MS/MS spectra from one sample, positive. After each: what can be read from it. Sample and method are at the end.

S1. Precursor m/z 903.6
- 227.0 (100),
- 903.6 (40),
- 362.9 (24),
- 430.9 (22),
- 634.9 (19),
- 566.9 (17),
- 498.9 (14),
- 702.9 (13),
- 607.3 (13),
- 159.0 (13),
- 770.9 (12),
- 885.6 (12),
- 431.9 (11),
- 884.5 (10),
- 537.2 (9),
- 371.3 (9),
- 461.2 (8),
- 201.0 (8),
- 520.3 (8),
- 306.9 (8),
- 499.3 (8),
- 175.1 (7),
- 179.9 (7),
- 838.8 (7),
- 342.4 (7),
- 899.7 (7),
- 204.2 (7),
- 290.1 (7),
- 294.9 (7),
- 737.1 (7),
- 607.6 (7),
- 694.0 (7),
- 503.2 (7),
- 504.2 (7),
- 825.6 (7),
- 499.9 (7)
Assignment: Ion formula probably C55H75N4O7+. This scan alone may not settle the call. RT 12.3 min.

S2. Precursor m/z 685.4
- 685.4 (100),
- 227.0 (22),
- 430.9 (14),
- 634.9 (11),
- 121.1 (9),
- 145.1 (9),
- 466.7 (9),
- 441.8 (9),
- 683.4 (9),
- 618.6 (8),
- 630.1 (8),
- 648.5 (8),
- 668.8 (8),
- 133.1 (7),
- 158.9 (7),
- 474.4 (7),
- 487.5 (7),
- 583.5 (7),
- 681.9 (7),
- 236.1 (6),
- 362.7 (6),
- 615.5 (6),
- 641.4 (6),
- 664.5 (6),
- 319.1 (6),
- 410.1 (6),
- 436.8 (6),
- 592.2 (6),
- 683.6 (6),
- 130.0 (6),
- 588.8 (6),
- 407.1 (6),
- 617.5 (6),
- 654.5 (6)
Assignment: Composition C42H63NaO4P+; not identified further. This ion alone may not settle the call. RT 12.4 min.

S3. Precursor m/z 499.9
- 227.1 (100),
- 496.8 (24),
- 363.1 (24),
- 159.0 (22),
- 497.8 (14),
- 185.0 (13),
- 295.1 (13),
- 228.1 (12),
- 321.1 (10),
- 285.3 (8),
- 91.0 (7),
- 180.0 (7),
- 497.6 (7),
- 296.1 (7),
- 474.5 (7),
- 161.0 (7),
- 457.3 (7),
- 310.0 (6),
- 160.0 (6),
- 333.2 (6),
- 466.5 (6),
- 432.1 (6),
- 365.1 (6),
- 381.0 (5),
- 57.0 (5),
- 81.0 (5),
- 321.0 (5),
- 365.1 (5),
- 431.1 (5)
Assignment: Likely inorganic or metal-containing ion. This scan alone may not settle the call. Estimated probability 0.51. RT 11.9 min.

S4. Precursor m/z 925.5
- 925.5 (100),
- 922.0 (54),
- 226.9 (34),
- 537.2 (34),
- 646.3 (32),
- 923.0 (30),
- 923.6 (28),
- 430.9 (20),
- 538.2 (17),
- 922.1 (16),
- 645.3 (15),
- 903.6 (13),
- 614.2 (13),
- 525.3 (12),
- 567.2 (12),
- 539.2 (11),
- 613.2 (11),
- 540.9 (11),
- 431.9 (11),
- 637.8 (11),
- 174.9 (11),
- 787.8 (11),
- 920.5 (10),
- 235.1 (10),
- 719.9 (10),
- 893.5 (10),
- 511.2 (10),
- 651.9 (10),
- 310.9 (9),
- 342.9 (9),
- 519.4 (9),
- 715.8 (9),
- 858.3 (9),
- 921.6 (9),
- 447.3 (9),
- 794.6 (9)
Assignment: Ion formula probably C55H74N4NaO7+. This ion alone may not settle the call. RT 11.7 min.

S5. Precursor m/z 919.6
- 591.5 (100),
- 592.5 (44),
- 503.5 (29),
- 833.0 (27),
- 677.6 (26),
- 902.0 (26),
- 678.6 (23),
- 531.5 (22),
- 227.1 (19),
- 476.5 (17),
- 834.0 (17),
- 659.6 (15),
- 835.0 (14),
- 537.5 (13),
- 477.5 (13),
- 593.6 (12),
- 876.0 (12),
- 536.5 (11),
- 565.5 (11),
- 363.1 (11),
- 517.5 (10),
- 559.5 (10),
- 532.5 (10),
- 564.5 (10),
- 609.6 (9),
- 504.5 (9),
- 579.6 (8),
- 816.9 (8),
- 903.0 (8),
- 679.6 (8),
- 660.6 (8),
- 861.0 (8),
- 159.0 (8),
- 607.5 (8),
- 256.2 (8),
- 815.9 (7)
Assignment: Ion formula probably C47H85O13P2+. This scan alone may not settle the call. Estimated probability 0.69. RT 11.9 min.

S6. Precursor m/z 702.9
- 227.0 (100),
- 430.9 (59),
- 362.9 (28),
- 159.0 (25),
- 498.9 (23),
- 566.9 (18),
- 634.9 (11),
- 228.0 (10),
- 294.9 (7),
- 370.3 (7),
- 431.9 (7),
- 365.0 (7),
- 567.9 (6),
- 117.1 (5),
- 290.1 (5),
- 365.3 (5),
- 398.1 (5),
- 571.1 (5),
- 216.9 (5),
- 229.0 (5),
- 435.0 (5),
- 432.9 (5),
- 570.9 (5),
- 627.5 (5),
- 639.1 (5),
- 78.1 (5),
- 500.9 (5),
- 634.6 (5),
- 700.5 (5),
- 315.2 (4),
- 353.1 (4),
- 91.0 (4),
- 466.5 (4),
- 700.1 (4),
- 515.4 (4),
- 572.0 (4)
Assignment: Likely salt cluster ion: C10H6O16F6Na9+. Estimated probability 0.91. RT 12.4 min.

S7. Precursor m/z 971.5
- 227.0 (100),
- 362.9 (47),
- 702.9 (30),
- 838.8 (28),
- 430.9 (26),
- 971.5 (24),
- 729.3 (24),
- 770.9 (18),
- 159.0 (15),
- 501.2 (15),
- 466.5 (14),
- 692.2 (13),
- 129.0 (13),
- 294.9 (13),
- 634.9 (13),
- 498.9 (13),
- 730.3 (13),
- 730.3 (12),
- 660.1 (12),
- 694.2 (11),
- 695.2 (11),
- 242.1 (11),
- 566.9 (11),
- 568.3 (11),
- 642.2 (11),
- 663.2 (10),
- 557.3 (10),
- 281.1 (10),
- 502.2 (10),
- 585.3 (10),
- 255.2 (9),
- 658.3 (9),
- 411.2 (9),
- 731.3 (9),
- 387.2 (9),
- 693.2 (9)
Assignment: Ion formula probably C56H76N4NaO9+. This ion alone may not settle the call. RT 12.4 min.

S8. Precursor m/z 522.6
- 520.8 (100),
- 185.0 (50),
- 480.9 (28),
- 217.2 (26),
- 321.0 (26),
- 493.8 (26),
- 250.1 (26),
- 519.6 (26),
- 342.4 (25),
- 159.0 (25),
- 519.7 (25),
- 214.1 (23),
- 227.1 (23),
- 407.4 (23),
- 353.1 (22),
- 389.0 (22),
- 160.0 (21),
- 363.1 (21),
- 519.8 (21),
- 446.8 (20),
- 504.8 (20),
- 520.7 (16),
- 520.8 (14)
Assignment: Ion formula probably C36H76N+. This scan alone may not settle the call. RT 12.1 min.

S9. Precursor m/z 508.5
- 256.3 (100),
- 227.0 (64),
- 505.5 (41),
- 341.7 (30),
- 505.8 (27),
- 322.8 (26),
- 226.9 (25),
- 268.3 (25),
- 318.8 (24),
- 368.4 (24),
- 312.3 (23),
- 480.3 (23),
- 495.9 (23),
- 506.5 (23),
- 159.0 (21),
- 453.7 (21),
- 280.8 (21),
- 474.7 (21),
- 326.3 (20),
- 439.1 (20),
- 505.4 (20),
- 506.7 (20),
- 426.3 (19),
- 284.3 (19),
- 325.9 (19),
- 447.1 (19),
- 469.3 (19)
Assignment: Ion formula probably C34H70NO+. RT 11.8 min.

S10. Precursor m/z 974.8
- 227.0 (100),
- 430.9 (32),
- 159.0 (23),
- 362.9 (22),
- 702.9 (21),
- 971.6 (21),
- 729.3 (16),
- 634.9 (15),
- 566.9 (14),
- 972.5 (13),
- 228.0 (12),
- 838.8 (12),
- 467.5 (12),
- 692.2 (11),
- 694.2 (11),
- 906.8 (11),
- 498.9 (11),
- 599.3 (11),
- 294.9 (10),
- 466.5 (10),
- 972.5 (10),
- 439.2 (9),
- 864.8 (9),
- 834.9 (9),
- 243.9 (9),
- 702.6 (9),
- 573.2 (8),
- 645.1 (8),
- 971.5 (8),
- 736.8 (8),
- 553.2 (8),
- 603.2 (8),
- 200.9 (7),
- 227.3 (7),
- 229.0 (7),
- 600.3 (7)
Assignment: Ion formula probably C63H108NO6+. This scan alone may not settle the call. RT 12.4 min.

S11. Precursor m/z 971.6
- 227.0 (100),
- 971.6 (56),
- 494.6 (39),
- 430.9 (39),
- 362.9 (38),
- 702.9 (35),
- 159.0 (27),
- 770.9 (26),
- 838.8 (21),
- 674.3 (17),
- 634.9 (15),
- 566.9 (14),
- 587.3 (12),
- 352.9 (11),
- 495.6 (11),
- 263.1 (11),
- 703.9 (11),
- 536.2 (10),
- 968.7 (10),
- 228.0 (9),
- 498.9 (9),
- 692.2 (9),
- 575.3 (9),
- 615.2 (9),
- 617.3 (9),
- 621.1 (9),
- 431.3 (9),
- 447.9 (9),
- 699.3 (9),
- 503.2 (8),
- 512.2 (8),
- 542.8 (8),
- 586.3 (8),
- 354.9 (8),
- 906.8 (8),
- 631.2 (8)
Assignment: Ion formula probably C56H76N4NaO9+. This ion alone may not settle the call. RT 11.8 min.

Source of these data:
Source: Cyanobacteria
Mass spectrometer: maXis
Preparation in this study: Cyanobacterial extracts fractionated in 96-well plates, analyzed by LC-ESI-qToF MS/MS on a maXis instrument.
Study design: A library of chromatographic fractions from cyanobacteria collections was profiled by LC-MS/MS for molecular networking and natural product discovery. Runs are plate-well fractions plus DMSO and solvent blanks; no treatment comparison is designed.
Sample: method: LC-ESI-qToF MS/MS, maXis
Project: Cyanobacteria
